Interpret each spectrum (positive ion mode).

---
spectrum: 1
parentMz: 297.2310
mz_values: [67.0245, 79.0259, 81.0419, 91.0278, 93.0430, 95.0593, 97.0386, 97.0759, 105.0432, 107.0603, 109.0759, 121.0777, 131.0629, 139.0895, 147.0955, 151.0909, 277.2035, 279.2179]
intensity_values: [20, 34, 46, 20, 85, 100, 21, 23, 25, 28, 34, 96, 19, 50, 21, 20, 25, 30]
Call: Low-mass fragments fit 109.0759 C6H9N2+, 107.0603 C6H7N2+, 97.0759 C5H9N2+. Elutes at 278 s.

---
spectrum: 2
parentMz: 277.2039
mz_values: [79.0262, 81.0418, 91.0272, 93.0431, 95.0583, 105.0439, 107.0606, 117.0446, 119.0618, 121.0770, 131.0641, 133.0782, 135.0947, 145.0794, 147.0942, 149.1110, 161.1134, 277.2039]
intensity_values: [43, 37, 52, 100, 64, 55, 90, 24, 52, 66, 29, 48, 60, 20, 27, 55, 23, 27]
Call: Low-mass fragments fit 117.0446 C7H5N2+, 107.0606 C6H7N2+. Elutes at 245 s.

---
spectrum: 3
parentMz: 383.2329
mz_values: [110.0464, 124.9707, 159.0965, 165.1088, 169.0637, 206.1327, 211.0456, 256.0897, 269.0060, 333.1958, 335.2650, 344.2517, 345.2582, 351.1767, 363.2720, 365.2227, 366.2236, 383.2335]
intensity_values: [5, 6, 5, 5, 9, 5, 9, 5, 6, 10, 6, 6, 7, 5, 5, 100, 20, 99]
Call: Precursor loses H2O to 365.2227. Candidate ion formulas, none certain: C23H31N2O3+ (30% of fragment height). The first would be C23H30N2O3 as [M+H]+. Under C23H31N2O3+: assigned ions: 365.2227 C23H29N2O2+, 333.1958 C22H25N2O+. Elutes at 258 s.

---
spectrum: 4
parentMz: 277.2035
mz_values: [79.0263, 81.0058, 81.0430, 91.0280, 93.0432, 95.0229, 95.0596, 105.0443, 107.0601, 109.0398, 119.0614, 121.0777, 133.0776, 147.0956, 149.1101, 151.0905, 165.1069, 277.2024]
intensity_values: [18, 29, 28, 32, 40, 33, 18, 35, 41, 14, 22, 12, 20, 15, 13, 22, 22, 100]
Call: Low-mass fragments fit 109.0398 C5H5N2O+, 107.0601 C6H7N2+, 105.0443 C6H5N2+, 95.0596 C5H7N2+. Elutes at 315 s.

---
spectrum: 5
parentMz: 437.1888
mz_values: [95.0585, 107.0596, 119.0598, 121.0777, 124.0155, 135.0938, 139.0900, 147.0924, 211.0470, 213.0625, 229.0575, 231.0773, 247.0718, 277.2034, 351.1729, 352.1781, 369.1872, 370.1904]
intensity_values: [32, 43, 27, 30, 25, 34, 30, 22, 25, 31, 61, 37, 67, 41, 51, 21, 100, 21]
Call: Low-mass fragments fit 119.0598 C7H7N2+, 107.0596 C6H7N2+. Elutes at 275 s.

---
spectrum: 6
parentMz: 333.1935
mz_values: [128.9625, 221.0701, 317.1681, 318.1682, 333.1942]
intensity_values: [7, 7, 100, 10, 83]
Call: Tentative composition C17H25N4O3+. This scan alone may not settle the call. Much of the strong signal is not assigned to this ion. Elutes at 298 s.

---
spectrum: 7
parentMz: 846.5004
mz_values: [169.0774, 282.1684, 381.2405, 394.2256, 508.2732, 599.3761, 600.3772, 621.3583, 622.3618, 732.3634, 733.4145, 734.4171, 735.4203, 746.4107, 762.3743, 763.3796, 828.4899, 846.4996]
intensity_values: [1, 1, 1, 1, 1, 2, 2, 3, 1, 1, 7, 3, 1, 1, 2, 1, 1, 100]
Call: Tentative composition C44H73NNaO13+. Confidence 0.51. Elutes at 254 s.
Peaks:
282.1684: C13H25NNaO4+
600.3772: C31H54NO10+
621.3583: C32H54NaO10+
746.4107: C38H61NNaO12+
828.4899: C44H71NNaO12+
846.4996: precursor

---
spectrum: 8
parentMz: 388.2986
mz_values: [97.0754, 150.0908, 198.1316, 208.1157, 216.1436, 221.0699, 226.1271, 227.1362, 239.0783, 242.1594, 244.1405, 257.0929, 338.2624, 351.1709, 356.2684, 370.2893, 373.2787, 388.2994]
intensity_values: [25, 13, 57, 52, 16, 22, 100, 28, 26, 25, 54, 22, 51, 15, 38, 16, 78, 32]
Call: Low-mass fragments fit 97.0754 C5H9N2+. Elutes at 238 s.

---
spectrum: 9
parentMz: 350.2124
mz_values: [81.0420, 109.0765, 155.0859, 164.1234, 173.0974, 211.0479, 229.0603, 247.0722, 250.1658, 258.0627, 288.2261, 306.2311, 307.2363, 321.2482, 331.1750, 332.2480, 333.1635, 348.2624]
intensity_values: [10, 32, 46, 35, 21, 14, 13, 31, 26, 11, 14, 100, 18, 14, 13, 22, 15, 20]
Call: Tentative composition C23H28NO2+. Much of the strong signal is not assigned to this ion. Elutes at 243 s.

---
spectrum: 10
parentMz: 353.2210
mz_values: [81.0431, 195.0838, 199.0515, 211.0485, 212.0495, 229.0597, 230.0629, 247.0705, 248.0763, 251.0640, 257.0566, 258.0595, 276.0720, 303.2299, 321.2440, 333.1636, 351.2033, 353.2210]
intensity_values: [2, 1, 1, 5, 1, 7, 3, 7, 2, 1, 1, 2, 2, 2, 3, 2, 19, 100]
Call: Tentative composition C20H30N2NaO2+. This scan alone may not settle the call. Elutes at 242 s.

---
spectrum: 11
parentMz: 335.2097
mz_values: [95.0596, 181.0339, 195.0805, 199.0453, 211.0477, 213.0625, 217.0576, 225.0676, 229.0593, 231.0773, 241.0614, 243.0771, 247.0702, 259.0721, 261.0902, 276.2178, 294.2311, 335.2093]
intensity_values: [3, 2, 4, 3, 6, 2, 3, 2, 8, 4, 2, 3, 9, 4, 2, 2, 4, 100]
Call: Low-mass fragments fit 95.0596 C5H7N2+. Elutes at 276 s.

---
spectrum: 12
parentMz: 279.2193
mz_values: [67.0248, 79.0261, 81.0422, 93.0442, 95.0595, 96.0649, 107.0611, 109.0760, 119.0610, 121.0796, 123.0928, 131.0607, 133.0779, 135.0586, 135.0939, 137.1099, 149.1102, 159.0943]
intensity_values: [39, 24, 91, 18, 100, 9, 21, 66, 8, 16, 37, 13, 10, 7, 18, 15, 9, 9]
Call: Low-mass fragments fit 109.0760 C6H9N2+, 93.0442 C5H5N2+. Elutes at 346 s.

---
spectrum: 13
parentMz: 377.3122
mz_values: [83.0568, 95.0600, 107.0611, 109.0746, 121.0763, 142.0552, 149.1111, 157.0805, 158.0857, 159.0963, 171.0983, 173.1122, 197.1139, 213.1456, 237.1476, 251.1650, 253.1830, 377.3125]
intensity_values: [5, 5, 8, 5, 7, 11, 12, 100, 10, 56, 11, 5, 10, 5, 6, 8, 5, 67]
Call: Low-mass fragments fit 121.0763 C7H9N2+, 95.0600 C5H7N2+. Elutes at 353 s.

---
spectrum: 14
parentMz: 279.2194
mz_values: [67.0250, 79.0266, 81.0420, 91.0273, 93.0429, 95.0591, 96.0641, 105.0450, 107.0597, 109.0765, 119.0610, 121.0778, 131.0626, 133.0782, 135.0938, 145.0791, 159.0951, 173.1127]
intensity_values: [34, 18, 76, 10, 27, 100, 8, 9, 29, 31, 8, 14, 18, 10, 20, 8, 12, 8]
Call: Low-mass fragments fit 109.0765 C6H9N2+, 105.0450 C6H5N2+. Elutes at 299 s.

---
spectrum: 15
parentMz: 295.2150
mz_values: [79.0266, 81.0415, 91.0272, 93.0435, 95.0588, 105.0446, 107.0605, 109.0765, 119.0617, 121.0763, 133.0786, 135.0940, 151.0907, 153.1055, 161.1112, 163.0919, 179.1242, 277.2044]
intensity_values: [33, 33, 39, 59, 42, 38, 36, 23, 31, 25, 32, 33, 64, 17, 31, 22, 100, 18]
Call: Precursor loses H2O to 277.2044. Low-mass fragments fit 121.0763 C7H9N2+, 109.0765 C6H9N2+, 107.0605 C6H7N2+, 105.0446 C6H5N2+. Elutes at 309 s.

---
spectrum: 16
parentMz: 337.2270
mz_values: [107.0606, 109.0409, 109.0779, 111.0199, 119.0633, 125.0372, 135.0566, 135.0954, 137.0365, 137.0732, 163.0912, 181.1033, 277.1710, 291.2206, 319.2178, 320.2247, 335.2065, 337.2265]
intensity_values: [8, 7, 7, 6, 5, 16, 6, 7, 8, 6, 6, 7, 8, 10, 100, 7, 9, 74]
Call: Candidate ion formulas, none certain: C22H29N2O+ (34% of fragment height). The first would be C22H28N2O as [M+H]+. Under C22H29N2O+: assigned ions: 319.2178 C22H27N2+, 277.1710 C19H21N2+, 107.0606 C6H7N2+. Elutes at 290 s.

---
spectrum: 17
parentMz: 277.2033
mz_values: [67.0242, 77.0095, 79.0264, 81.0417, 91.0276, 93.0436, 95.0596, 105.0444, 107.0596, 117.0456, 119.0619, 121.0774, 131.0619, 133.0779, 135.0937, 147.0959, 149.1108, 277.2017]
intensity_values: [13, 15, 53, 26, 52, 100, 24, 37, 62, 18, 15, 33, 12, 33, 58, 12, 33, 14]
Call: Low-mass fragments fit 107.0596 C6H7N2+, 105.0444 C6H5N2+, 95.0596 C5H7N2+. Elutes at 289 s.

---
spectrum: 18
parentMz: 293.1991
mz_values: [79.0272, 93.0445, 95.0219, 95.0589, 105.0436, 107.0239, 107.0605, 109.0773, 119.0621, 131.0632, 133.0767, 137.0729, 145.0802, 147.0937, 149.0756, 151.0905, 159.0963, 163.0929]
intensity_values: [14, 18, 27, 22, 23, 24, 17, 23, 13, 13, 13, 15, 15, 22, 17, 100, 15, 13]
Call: Low-mass fragments fit 107.0605 C6H7N2+, 93.0445 C5H5N2+. Elutes at 260 s.

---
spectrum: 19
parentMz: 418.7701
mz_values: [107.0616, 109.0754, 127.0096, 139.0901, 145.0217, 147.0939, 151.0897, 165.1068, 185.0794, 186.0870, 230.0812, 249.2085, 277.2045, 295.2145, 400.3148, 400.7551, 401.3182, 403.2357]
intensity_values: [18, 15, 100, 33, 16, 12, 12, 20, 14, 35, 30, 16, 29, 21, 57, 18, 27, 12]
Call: Low-mass fragments fit 109.0754 C6H9N2+. Elutes at 294 s.

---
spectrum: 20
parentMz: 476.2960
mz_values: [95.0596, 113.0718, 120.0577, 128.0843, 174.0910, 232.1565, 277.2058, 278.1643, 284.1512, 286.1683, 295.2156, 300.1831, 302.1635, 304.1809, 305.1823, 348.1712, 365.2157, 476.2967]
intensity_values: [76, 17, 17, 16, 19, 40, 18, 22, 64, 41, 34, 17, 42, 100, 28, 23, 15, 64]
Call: Low-mass fragments fit 95.0596 C5H7N2+. Elutes at 248 s.

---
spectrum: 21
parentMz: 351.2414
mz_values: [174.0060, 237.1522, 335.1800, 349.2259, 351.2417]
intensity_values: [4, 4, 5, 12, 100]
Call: Tentative composition C21H32N2NaO+. Elutes at 317 s.

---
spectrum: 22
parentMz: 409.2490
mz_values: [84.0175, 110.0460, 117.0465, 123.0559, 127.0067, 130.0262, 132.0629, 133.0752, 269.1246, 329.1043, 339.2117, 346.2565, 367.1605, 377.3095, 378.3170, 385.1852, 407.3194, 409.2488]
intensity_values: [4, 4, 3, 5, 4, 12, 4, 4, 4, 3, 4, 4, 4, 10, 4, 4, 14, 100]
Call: Tentative composition C25H33N2O3+. This scan alone may not settle the call. Elutes at 262 s.

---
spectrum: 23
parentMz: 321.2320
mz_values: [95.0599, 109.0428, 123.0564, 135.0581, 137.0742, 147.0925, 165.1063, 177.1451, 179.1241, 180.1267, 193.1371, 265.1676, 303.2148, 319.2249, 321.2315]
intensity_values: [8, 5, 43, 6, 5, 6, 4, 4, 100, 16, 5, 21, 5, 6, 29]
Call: Precursor loses C4H8 to 265.1676. Low-mass fragments fit 95.0599 C5H7N2+. Elutes at 307 s.

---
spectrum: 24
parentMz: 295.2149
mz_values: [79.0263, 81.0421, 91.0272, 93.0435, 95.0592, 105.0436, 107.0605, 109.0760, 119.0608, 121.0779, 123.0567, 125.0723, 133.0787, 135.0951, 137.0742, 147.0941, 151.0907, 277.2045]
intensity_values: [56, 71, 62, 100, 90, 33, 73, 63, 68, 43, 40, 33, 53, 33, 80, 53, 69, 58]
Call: Precursor loses H2O to 277.2045. Low-mass fragments fit 119.0608 C7H7N2+, 109.0760 C6H9N2+, 107.0605 C6H7N2+. Elutes at 241 s.

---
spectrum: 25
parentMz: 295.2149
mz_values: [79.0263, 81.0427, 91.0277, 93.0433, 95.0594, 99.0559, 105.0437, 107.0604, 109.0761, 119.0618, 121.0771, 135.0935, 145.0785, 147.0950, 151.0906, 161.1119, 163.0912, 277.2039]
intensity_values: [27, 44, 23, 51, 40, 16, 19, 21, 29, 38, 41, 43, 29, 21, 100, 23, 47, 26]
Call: Precursor loses H2O to 277.2039. Low-mass fragments fit 109.0761 C6H9N2+, 107.0604 C6H7N2+, 99.0559 C4H7N2O+. Elutes at 272 s.

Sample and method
Species named by the depositors: Several mushrooms species
Mass spectrometer: impact HD
Study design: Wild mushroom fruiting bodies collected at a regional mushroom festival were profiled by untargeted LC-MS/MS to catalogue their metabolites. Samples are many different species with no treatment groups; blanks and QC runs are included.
Material: mushroom fruiting body tissue
Extract: methanol
Setting: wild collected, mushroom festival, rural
Study: Mount Pisgah Mushrooms 2019 Samples
